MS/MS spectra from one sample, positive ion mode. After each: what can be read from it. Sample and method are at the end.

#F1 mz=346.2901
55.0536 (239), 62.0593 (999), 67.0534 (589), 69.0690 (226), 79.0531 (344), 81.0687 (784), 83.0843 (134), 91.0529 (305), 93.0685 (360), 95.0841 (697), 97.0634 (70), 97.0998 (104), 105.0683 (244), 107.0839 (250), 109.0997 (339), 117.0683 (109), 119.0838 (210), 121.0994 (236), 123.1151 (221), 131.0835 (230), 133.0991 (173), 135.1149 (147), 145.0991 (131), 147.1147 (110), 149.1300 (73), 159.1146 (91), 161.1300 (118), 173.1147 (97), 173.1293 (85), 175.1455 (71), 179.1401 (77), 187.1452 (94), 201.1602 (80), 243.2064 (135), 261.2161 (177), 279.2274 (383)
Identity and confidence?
By mass alone: 69.0690 C5H9+, 67.0534 C5H7+, 62.0593 C2H8NO+, 55.0536 C4H7+. Retention 451 s.

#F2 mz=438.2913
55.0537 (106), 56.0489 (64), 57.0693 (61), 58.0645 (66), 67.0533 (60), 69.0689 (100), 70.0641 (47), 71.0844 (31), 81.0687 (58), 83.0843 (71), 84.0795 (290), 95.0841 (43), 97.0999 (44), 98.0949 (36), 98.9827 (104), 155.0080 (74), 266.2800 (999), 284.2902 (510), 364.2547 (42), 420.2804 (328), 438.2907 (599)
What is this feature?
Precursor loses H2O to 420.2804. By mass alone: 67.0533 C5H7+, 58.0645 C3H8N+, 57.0693 C4H9+, 56.0489 C3H6N+, 55.0537 C4H7+. Retention 454 s.

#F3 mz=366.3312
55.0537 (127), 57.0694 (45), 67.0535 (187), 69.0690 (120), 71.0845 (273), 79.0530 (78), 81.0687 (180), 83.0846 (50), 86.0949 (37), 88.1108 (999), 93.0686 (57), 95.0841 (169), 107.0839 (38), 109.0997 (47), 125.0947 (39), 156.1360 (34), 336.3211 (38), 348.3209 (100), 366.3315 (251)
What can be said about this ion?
Precursor loses H2O to 348.3209. By mass alone: 83.0846 C6H11+, 69.0690 C5H9+, 67.0535 C5H7+, 55.0537 C4H7+. Retention 453 s.

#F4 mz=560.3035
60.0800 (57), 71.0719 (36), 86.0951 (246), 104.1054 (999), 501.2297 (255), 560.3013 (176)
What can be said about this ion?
Precursor loses C3H9N to 501.2297. By mass alone: 60.0800 C3H10N+. Retention 455 s.

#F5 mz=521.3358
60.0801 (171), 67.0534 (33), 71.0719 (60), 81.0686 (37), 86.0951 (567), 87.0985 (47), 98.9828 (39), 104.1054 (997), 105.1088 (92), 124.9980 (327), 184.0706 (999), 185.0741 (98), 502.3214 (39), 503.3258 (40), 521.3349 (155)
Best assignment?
Ion formula probably C25H50N2O7P+. Another ion of the same compound would help confirm this. Retention 455 s.

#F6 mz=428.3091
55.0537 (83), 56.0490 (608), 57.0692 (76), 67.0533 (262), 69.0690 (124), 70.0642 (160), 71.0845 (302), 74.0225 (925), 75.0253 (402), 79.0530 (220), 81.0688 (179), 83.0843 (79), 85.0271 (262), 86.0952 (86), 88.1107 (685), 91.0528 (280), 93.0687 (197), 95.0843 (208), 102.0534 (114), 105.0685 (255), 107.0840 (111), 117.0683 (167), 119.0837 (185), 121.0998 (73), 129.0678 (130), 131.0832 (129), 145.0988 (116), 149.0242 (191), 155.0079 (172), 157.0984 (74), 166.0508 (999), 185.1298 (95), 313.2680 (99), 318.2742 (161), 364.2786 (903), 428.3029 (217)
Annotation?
By mass alone: 70.0642 C4H8N+, 69.0690 C5H9+, 67.0533 C5H7+, 57.0692 C4H9+, 56.0490 C3H6N+, 55.0537 C4H7+. Often a marker: 70.0642 (proline immonium); isomers are possible. Retention 451 s.

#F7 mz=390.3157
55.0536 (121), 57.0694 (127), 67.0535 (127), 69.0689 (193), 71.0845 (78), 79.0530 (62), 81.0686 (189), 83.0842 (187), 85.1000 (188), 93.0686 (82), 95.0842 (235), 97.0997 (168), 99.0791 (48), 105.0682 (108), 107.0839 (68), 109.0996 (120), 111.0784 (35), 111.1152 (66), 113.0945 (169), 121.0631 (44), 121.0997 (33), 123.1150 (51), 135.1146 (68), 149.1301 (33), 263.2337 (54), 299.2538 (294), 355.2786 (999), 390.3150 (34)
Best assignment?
Precursor loses H2O + NH3 to 355.2786. By mass alone: 67.0535 C5H7+, 57.0694 C4H9+, 55.0536 C4H7+. Retention 449 s.

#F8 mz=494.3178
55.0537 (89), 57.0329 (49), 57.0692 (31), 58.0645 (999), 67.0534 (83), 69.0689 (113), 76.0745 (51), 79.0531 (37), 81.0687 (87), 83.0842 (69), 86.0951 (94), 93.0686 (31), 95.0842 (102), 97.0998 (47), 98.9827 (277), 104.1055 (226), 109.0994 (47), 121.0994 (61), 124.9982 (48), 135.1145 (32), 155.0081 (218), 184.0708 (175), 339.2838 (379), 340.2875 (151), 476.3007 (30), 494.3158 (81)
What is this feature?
By mass alone: 69.0689 C5H9+, 67.0534 C5H7+, 58.0645 C3H8N+, 55.0537 C4H7+. Retention 457 s.

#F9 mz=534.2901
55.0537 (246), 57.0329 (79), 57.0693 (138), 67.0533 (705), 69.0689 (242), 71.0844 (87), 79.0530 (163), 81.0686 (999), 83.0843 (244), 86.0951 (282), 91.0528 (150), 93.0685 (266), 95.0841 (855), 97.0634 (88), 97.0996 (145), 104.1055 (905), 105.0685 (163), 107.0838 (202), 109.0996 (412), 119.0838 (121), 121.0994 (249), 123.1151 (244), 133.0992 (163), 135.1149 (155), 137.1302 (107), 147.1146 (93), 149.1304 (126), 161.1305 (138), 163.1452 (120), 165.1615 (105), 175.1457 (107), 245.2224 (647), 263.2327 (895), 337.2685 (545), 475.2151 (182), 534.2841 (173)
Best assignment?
Precursor loses C3H9N to 475.2151. By mass alone: 69.0689 C5H9+, 67.0533 C5H7+, 57.0693 C4H9+, 57.0329 C3H5O+, 55.0537 C4H7+. Retention 453 s.

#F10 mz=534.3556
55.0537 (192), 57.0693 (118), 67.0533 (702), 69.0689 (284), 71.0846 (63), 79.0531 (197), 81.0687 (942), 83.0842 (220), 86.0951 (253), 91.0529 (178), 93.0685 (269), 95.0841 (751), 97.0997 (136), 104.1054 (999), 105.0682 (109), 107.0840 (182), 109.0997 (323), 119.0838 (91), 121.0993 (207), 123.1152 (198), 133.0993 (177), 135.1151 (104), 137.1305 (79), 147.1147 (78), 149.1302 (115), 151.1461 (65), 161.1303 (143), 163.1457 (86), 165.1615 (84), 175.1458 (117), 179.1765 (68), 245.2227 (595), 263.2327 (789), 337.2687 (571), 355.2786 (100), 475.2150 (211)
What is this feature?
Ion formula probably C27H53NO7P+. This spectrum alone may not be enough to confirm it. Retention 453 s.

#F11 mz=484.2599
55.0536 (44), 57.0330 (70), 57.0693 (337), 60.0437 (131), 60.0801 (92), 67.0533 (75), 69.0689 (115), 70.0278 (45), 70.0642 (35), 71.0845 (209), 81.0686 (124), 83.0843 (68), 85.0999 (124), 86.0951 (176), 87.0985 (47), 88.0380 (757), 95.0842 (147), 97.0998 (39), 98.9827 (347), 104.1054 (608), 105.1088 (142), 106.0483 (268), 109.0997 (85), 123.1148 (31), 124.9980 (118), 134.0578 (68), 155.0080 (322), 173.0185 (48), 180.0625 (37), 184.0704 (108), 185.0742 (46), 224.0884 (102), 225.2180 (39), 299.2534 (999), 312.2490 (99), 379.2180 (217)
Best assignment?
By mass alone: 67.0533 C5H7+, 60.0801 C3H10N+, 60.0437 C2H6NO+, 57.0693 C4H9+, 57.0330 C3H5O+. Retention 456 s.

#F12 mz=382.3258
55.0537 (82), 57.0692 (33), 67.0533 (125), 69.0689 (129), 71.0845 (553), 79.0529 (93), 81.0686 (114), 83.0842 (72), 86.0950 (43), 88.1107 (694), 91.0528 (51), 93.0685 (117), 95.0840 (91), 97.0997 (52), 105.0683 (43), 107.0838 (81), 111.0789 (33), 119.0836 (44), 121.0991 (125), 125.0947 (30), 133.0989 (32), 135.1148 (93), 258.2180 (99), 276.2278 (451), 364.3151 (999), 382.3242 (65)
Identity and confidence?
Precursor loses H2O to 364.3151. By mass alone: 67.0533 C5H7+, 55.0537 C4H7+. Retention 455 s.

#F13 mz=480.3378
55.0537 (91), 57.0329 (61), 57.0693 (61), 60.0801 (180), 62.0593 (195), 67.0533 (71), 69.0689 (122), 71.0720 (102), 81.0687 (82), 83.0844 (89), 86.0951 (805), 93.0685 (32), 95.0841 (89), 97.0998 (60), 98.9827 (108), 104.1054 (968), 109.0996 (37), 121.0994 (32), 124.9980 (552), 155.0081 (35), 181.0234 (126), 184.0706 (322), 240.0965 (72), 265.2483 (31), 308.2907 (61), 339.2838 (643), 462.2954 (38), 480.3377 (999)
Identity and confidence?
By mass alone: 67.0533 C5H7+, 62.0593 C2H8NO+, 60.0801 C3H10N+, 57.0693 C4H9+, 57.0329 C3H5O+, 55.0537 C4H7+. Retention 455 s.

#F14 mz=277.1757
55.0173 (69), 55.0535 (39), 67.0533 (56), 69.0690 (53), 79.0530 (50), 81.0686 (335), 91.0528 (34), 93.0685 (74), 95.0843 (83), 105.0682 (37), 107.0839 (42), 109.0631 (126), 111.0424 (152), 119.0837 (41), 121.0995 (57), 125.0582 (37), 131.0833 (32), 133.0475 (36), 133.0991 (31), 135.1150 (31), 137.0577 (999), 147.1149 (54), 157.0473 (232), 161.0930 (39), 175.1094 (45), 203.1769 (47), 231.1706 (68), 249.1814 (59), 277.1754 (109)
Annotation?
By mass alone: 69.0690 C5H9+, 67.0533 C5H7+, 55.0173 C3H3O+. Retention 449 s.

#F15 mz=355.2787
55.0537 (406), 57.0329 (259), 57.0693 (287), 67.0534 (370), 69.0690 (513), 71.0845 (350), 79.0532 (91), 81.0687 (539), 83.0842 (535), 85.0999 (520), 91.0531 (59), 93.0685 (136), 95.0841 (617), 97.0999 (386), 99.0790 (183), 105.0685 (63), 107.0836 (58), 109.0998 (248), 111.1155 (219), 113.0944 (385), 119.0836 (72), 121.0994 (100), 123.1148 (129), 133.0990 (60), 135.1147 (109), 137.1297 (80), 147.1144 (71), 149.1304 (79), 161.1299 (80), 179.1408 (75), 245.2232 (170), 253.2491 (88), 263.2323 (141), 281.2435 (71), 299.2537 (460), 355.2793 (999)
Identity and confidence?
By mass alone: 69.0690 C5H9+, 67.0534 C5H7+, 57.0693 C4H9+, 57.0329 C3H5O+, 55.0537 C4H7+. Retention 449 s.

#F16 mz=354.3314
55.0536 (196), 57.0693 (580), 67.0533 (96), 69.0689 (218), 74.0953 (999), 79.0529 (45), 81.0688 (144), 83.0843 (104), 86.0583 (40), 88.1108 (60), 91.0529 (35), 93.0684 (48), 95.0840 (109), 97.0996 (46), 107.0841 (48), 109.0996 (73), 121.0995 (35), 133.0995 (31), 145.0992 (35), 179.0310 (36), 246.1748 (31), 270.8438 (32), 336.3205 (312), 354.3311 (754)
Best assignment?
Precursor loses H2O to 336.3205. By mass alone: 69.0689 C5H9+, 67.0533 C5H7+, 57.0693 C4H9+, 55.0536 C4H7+. Retention 455 s.

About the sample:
Sample origin: Mus musculus
Acquired on: Q Exactive
Method: Q Exactive
Strain: C57BL/6J
Material: feces
Title: Hyperglycemic Gut Antibiotic Resilience
